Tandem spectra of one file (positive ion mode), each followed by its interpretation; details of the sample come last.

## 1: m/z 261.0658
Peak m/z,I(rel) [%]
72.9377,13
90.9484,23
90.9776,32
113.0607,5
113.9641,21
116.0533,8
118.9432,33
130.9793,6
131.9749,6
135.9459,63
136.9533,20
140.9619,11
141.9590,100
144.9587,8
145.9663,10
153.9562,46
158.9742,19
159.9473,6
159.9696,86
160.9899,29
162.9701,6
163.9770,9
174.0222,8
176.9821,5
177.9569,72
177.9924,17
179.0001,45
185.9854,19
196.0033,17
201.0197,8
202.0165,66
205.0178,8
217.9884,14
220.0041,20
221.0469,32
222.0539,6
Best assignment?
Reads as iron adduct ion (FeC9H19NO4+). Confidence 0.83. RT 34.5 min. CE 30.

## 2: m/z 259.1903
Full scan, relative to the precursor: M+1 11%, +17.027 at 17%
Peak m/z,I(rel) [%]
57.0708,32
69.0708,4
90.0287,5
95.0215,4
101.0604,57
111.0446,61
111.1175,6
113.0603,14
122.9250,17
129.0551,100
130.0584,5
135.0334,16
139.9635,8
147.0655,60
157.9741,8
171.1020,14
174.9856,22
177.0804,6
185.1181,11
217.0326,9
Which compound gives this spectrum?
[M+H]+ of C14H26O4; best candidate, uncertain: dibutyladipate, CCCCOC(=O)CCCCC(=O)OCCCC. Confidence 0.55. RT 34.7 min. CE 30.
Chance of each structure for C14H26O4 [M+H]+: dibutyladipate, CCCCOC(=O)CCCCC(=O)OCCCC: 55%; Diisobutyl adipate, CC(C)COC(=O)CCCCC(=O)OCC(C)C: 19%; other: 26%
Fragment ions: 57.0708 = C4H9+; 69.0708 = C5H9+ (C9H18O4 lost); 101.0604 = C5H9O2+ (C9H18O2 lost); 111.0446 = C6H7O2+ (C8H20O2 lost); 111.1175 = C8H15+ (C6H12O4 lost); 113.0603 = C6H9O2+ (C8H18O2 lost); 129.0551 = C6H9O3+ (C8H18O lost); 147.0655 = C6H11O4+ (C8H16 lost); 171.1020 = C9H15O3+ (C5H12O lost); 185.1181 = C10H17O3+ (C4H10O lost)

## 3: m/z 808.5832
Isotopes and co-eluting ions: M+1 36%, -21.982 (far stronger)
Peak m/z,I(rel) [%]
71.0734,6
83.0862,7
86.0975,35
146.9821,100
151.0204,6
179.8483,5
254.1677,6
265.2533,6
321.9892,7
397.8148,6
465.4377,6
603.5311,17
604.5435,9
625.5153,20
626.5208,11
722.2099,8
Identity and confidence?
Likely formula C44H84NO8P ([M+Na]+, ion C44H84NNaO8P+). Confidence 0.79. RT 34.9 min. CE 30.
Fragment ions: 83.0862 = C6H11+; 86.0975 = C5H12N+; 146.9821 = C2H5NaO4P+; 265.2533 = C18H33O+

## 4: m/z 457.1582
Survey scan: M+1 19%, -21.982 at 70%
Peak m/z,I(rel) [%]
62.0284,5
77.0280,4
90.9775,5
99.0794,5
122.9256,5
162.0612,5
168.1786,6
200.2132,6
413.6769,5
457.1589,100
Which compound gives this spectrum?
Composition C21H26N2NaO8+; not identified further. This ion alone may not settle the call. RT 34.3 min. CE 30.

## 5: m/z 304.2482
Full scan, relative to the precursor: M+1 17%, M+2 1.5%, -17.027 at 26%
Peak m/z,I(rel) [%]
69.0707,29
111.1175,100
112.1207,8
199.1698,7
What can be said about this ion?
Likely 2,2,4-Trimethyl-1,3-pentadienol diisobutyrate, CC(C)C(=O)OCC(C)(C)C(OC(=O)C(C)C)C(C)C (C16H30O4, [M+NH4]+). Class: Carboxylic acids and derivatives. Confidence 0.87. RT 34.5 min. CE 30.
Chance of each structure for C16H30O4 [M+NH4]+: 2,2,4-Trimethyl-1,3-pentadienol diisobutyrate, CC(C)C(=O)OCC(C)(C)C(OC(=O)C(C)C)C(C)C: 87%; (3-butanoyloxy-2,2,4-trimethylpentyl) butanoate, CCCC(=O)OCC(C)(C)C(OC(=O)CCC)C(C)C: 4%; other: 9%
Fragment ions: 69.0707 = C5H9+; 111.1175 = C8H15+ (C8H19NO4 lost); 199.1698 = C12H23O2+ (C4H11NO2 lost)

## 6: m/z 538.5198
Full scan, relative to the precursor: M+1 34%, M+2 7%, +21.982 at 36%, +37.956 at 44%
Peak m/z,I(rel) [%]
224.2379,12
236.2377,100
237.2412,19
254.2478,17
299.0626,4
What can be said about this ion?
A weak lead: Cer 34:1;O2, C34H67NO3, [M+H]+. Confidence 0.69. RT 34.5 min. CE 30.
Fragment ions: 224.2379 = C15H30N+; 236.2377 = C16H30N+; 254.2478 = C16H32NO+

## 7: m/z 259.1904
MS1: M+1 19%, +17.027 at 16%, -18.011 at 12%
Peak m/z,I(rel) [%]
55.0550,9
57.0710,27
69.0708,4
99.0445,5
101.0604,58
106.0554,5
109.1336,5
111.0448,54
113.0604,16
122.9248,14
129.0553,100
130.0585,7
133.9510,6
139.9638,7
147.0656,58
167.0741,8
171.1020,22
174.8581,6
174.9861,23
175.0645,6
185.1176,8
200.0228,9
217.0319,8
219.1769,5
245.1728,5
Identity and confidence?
[M+H]+ of C14H26O4; best candidate, uncertain: dibutyladipate, CCCCOC(=O)CCCCC(=O)OCCCC. Confidence 0.54. RT 34.0 min. CE 30.
Chance of each structure for C14H26O4 [M+H]+: dibutyladipate, CCCCOC(=O)CCCCC(=O)OCCCC: 54%; Diisobutyl adipate, CC(C)COC(=O)CCCCC(=O)OCC(C)C: 19%; other: 27%
Fragment ions: 55.0550 = C4H7+; 57.0710 = C4H9+; 69.0708 = C5H9+ (C9H18O4 lost); 99.0445 = C5H7O2+ (C9H20O2 lost); 101.0604 = C5H9O2+ (C9H18O2 lost); 111.0448 = C6H7O2+ (C8H20O2 lost); 113.0604 = C6H9O2+ (C8H18O2 lost); 129.0553 = C6H9O3+ (C8H18O lost); 147.0656 = C6H11O4+ (C8H16 lost); 171.1020 = C9H15O3+ (C5H12O lost); 185.1176 = C10H17O3+ (C4H10O lost)

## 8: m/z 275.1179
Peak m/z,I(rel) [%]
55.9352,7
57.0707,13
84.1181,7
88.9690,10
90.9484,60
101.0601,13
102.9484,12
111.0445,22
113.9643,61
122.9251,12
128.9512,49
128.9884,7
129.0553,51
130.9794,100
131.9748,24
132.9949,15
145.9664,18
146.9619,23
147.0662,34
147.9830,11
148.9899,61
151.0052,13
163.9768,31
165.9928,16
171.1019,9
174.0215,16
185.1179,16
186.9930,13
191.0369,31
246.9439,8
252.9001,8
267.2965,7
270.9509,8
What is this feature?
Reads as iron adduct ion (FeC11H25NO3+). Confidence 0.91. RT 34.1 min. CE 30.

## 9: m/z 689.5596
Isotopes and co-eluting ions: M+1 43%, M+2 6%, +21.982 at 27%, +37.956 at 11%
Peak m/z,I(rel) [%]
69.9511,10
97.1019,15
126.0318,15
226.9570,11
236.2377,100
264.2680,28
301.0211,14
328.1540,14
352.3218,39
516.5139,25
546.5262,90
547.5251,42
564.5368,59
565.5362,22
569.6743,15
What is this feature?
Ion formula probably C38H78N2O6P+. Confidence 0.57. RT 33.9 min. CE 30.
Fragment ions: 97.1019 = C7H13+; 126.0318 = C2H9NO3P+; 236.2377 = C16H30N+; 352.3218 = C22H42NO2+; 516.5139 = C35H66NO+ (C3H12NO5P lost); 546.5262 = C36H68NO2+ (C2H10NO4P lost); 564.5368 = C36H70NO3+ (C2H8NO3P lost)

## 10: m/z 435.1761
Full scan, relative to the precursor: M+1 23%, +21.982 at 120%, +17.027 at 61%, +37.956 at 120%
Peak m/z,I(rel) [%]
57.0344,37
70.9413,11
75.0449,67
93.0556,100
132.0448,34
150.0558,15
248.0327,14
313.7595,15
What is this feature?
Ion formula probably C21H27N2O8+. Confidence 0.63. RT 34.3 min. CE 30.
Chance of each structure for C21H26N2O8 [M+H]+: O=C(Nc1ccc(Cc2ccc(NC(=O)OCC(O)CO)cc2)cc1)OCC(O)CO (in silico): 18%; other: 82%
Fragment ions: 57.0344 = C3H5O+; 75.0449 = C3H7O2+; 93.0556 = C3H9O3+; 132.0448 = C8H6NO+; 150.0558 = C8H8NO2+; 248.0327 = C12H8O6+•

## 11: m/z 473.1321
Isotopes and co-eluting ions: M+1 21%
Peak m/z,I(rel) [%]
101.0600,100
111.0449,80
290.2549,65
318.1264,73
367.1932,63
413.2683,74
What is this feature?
Likely formula C21H26N2O8 ([M+K]+, ion C21H26KN2O8+). This ion alone may not settle the call. Confidence 0.86. RT 34.4 min. CE 30.
Fragment ions: 101.0600 = C5H9O2+; 111.0449 = C6H7O2+; 318.1264 = C19H21KNO+ (C2H5NO7 lost)

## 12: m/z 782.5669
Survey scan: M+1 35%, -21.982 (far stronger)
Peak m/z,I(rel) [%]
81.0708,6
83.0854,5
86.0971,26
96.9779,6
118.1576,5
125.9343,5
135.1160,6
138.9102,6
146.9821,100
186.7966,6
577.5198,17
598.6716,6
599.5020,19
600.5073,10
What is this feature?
Probably PC 34:1, C42H82NO8P, as [M+Na]+. Confidence 0.89. RT 34.6 min. CE 30.
Fragment ions: 81.0708 = C6H9+; 83.0854 = C6H11+; 86.0971 = C5H12N+; 146.9821 = C2H5NaO4P+; 599.5020 = C37H68NaO4+ (C5H14NO4P lost)

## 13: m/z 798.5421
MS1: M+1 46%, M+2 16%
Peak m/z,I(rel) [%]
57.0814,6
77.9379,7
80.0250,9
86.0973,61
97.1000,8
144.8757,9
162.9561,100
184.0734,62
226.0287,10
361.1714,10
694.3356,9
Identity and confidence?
Likely formula C42H82NO8P ([M+K]+, ion C42H82KNO8P+). Confidence 0.84. RT 34.6 min. CE 30.
Fragment ions: 86.0973 = C5H12N+; 162.9561 = C2H5KO4P+

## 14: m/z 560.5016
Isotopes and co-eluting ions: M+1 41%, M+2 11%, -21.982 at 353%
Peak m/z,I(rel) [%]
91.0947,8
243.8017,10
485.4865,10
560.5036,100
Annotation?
Composition C34H67NNaO3+; not identified further. This ion alone may not settle the call. RT 34.5 min. CE 30.

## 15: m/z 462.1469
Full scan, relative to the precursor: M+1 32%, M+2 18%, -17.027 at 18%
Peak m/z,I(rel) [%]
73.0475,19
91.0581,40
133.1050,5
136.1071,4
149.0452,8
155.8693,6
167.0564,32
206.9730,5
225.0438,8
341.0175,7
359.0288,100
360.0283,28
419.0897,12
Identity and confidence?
Reads as siloxane background ion. Confidence 0.95. RT 34.5 min. CE 30.

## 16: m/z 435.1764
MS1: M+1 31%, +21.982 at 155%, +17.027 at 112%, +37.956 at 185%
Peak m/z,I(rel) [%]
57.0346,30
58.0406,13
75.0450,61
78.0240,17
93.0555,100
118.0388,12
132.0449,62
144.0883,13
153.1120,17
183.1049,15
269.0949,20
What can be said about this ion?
Ion formula probably C21H27N2O8+. Confidence 0.63. RT 34.0 min. CE 30.
Chance of each structure for C21H26N2O8 [M+H]+: O=C(Nc1ccc(Cc2ccc(NC(=O)OCC(O)CO)cc2)cc1)OCC(O)CO (in silico): 18%; other: 82%
Fragment ions: 57.0346 = C3H5O+; 75.0450 = C3H7O2+; 93.0555 = C3H9O3+; 132.0449 = C8H6NO+; 183.1049 = C13H13N+•

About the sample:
Source given for the study: Reticulitermes speratus
Acquired on: Q Exactive
Run details: tissue: Secondary queen midgut content; isolate: SQMC_MT548; organism: Reticulitermes speratus; sex: female
